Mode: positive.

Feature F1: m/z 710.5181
strong (>30%): 710.5178 [precursor]
medium (5-30%): 365.3012 [C21H42NaO3+]
weak (<5%): 366.3062 367.3170 [C21H44NaO3+] 368.3203 484.3231 [C24H47NNaO7+] 530.4484 548.4626 [C32H63NNaO4+ (C6H10O5 lost)]
Result: A weak lead: HexCer 32:1;O3, C38H73NO9, [M+Na]+. Another ion of the same compound would help confirm this. Retention 546 s.

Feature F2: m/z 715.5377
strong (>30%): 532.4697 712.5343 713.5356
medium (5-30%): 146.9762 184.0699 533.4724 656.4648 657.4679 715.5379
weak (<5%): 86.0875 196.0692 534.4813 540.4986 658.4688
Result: The ion is C37H77N2NaO7P+. Some main peaks are unassigned, so the spectrum may be mixed. Retention 534 s.

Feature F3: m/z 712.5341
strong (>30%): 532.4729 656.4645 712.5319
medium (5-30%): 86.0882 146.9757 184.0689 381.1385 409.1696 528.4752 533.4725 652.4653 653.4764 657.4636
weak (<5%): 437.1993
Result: The ion is C38H75NNaO9+. Another ion of the same compound would help confirm this. Retention 536 s.

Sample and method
Sample origin: Kyphosus hawaiiensis
MS platform: maXis
Preparation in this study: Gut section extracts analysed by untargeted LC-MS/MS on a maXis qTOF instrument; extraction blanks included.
Setting: wild-caught
Material: gut (foregut or midgut)
Treatment: wild diet
Project: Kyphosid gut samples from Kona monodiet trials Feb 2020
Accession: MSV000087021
